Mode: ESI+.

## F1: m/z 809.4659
Small [≤ 5 %]: [203.0527 [C6H12NaO6+], 629.4015 [C35H58NaO8+]]
Large [> 20 %]: [809.4659 [precursor]]
What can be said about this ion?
Tentative composition C41H70NaO14+. Another ion of the same compound would help confirm this.

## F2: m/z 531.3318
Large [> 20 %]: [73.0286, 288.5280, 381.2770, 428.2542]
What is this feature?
Tentative composition C31H47O7+.

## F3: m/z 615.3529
Large [> 20 %]: [69.0335 [C4H5O+], 73.0284 [C3H5O2+], 91.0542 [C7H7+], 93.0698 [C7H9+], 95.0855 [C7H11+], 105.0699 [C8H9+], 107.0853 [C8H11+], 119.0854 [C9H11+], 145.1016 [C11H13+], 447.2924]
Best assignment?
Tentative composition C35H51O9+.
Structure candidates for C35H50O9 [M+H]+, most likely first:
- CC1CC2(OC(=O)C3(C)OC23)OC2CC3(C)C4CCC5C(C)(C)C(OC6OCC(O)C(O)C6O)CCC56CC46C=CC3(C)C12 (0.10)
- something else (0.90)

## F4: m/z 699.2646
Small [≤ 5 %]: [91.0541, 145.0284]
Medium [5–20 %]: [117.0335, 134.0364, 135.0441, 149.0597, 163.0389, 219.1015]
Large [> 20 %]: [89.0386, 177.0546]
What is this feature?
Ranked ion formulas (unconfirmed): C36H43O14+, score 0.79. Top candidate: [M+H]+ of C36H42O14. Under C36H43O14+: peaks explained: 219.1015 C13H15O3+, 177.0546 C10H9O3+, 163.0389 C9H7O3+, 149.0597 C9H9O2+, 135.0441 C8H7O2+, 117.0335 C8H5O+, 91.0541 C7H7+, 89.0386 C7H5+.

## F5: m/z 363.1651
Large [> 20 %]: [69.0336 [C4H5O+], 75.1533, 248.5522]
What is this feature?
Tentatively CC(O)CC(=O)OC(C)CC(=O)OC(C)CC(=O)OC(C)CC(=O)O (C16H26O9, [M+H]+). Another ion of the same compound would help confirm this.

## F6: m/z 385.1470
Large [> 20 %]: [59.0490 [C3H7O+], 81.0695 [C6H9+], 172.9018, 195.0626 [C8H12NaO4+], 213.0745, 281.1002 [C12H18NaO6+], 299.1106 [C12H20NaO7+], 385.1472 [precursor]]
Best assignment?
Tentatively CC(O)CC(=O)OC(C)CC(=O)OC(C)CC(=O)OC(C)CC(=O)O (C16H26O9, [M+Na]+).
Structure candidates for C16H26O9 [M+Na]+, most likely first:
- CC(O)CC(=O)OC(C)CC(=O)OC(C)CC(=O)OC(C)CC(=O)O (0.53)
- something else (0.47)

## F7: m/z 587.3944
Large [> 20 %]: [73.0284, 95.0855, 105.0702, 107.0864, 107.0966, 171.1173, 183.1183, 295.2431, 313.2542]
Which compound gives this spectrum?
Tentative composition C35H55O7+.

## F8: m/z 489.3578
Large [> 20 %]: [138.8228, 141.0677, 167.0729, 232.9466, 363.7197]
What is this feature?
Tentative composition C30H49O5+. Some main peaks are unassigned, so the spectrum may be mixed.

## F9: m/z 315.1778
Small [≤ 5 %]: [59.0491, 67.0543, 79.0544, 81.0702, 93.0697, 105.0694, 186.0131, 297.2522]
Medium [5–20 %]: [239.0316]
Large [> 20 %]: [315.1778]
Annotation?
Small ions: 105.0694 C8H9+, 93.0697 C7H9+, 81.0702 C6H9+, 79.0544 C6H7+, 67.0543 C5H7+, 59.0491 C3H7O+.

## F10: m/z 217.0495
Small [≤ 5 %]: [213.8236]
Medium [5–20 %]: [115.0543 [C9H7+], 189.0551 [C11H9O3+]]
Large [> 20 %]: [217.0495 [precursor]]
Which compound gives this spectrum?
Ion C12H9O4+, likely [M+H]+ of C12H8O4; structure open.
Structure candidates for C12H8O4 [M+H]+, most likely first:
- Norvisnagin, Cc1cc(=O)c2c(O)c3ccoc3cc2o1 (0.12)
- 5-methylfuro[3,2-g]chromene-3,7-dione, Cc1cc(=O)oc2cc3c(cc12)C(=O)CO3 (0.06)
- 5-hydroxy-2H-pyrano[2,3-f]chromen-8-one, O=c1ccc2c3c(c(O)cc2o1)C=CCO3 (0.03)
- something else (0.79)

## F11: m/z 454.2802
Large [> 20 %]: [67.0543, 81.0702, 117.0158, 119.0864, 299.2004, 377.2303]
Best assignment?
Tentative composition C24H40NO7+.

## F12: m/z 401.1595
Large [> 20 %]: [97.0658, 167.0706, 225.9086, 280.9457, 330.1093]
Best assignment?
Tentative composition C22H25O7+.

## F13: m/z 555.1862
Large [> 20 %]: [89.0388 [C7H5+], 117.0338 [C8H5O+], 145.0289 [C9H5O2+], 177.0548 [C10H9O3+], 223.0687, 245.0103, 410.8091]
What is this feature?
Tentative composition C29H31O11+.

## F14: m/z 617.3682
Medium [5–20 %]: [67.0542 [C5H7+], 109.1010 [C8H13+], 169.1015 [C13H13+], 383.2592 [C25H35O3+]]
Large [> 20 %]: [73.0284 [C3H5O2+], 95.0855 [C7H11+], 105.0696 [C8H9+], 119.0855 [C9H11+], 157.1015 [C12H13+], 309.2228]
What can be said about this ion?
Ion C35H53O9+, likely [M+H]+ of C35H52O9; structure open.
Structure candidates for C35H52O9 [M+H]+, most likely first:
- CC1CC2(OC3CC4(C)C5=CCC6C(C)(C)C(OC7OCC(O)C(O)C7O)CCC67CC57CCC4(C)C13)OC(O)C1(C)OC21 (0.14)
- something else (0.86)

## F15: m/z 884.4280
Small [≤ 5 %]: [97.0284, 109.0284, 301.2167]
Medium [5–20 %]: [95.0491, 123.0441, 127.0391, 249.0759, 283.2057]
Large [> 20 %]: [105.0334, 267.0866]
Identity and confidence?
Small ions: 127.0391 C6H7O3+, 123.0441 C7H7O2+, 95.0491 C6H7O+.

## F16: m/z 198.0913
Medium [5–20 %]: [120.0124, 161.8071, 168.1508, 174.8808]
Large [> 20 %]: [180.0802 [C13H10N+], 183.0676 [C12H9NO+•], 198.0911 [precursor]]
What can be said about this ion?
Ion C13H12NO+, likely [M+H]+ of C13H11NO; structure open.
Structure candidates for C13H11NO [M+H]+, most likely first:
- 8-methyl-9H-carbazol-4-ol, Cc1cccc2c1[nH]c1cccc(O)c12 (0.14)
- 3-methyl-9H-carbazol-2-ol, Cc1cc2c(cc1O)[nH]c1ccccc12 (0.10)
- 4-methyl-9H-carbazol-2-ol, Cc1cc(O)cc2[nH]c3ccccc3c12 (0.09)
- 1-methyl-9H-carbazol-2-ol, Cc1c(O)ccc2c1[nH]c1ccccc12 (0.05)
- 2-methyl-9H-carbazol-3-ol, Cc1cc2[nH]c3ccccc3c2cc1O (0.04)
- something else (0.58)

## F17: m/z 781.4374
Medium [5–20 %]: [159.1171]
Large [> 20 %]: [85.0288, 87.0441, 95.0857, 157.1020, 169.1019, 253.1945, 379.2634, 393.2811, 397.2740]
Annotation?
Small ions: 159.1171 C12H15+, 95.0857 C7H11+, 87.0441 C4H7O2+, 85.0288 C4H5O2+.

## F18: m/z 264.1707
Medium [5–20 %]: [67.0542 [C5H7+], 94.0650 [C6H8N+], 95.0606 [C5H7N2+], 100.1120 [C6H14N+], 148.0758 [C9H10NO+], 162.0547 [C9H8NO2+], 236.1749 [C13H22N3O+], 246.1138]
Large [> 20 %]: [70.0650 [C4H8N+], 264.1705 [precursor]]
Which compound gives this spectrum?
Tentative composition C14H22N3O2+.

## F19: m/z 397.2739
Large [> 20 %]: [51.9050, 69.0337 [C4H5O+], 196.1193, 397.2756 [precursor]]
Identity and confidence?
Tentative composition C26H37O3+.

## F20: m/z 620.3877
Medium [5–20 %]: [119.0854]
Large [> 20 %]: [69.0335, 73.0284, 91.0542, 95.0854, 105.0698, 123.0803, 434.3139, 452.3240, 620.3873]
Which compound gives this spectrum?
Small ions: 123.0803 C8H11O+, 119.0854 C9H11+, 105.0698 C8H9+, 95.0854 C7H11+, 91.0542 C7H7+, 73.0284 C3H5O2+, 69.0335 C4H5O+.

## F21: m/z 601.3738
Large [> 20 %]: [67.0542 [C5H7+], 69.0335 [C4H5O+], 73.0284 [C3H5O2+], 83.0488 [C5H7O+], 105.0700 [C8H9+], 123.0805 [C8H11O+], 433.3137, 451.3248, 469.3319 [C30H45O4+], 601.3698 [precursor]]
What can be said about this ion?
Ion C35H53O8+, likely [M+H]+ of C35H52O8; structure open.
Structure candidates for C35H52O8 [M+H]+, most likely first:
- cimiracemoside I, CC1CC2(OCC3(C)OC32)OC2CC3(C)C4=CCC5C(C)(C)C(OC6OCC(O)C(O)C6O)CCC56CC46CCC3(C)C12 (0.10)
- something else (0.90)

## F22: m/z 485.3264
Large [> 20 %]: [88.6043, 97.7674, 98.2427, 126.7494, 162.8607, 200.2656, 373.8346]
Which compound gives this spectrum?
Composition C30H45O5+; not identified further. Another ion of the same compound would help confirm this. Some main peaks are unassigned, so the spectrum may be mixed.

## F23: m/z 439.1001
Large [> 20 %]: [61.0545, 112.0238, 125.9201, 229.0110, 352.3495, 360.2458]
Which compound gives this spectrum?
Composition C21H20NaO9+; not identified further. Another ion of the same compound would help confirm this. Some main peaks are unassigned, so the spectrum may be mixed.

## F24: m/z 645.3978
Small [≤ 5 %]: [73.0284 [C3H5O2+], 83.0488 [C5H7O+], 91.0542 [C7H7+], 93.0697 [C7H9+], 95.0856 [C7H11+], 105.0700 [C8H9+], 107.0855 [C8H11+], 119.0857 [C9H11+], 585.3773 [C33H54NaO7+]]
Large [> 20 %]: [645.3975 [precursor]]
Annotation?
Tentative composition C35H58NaO9+.
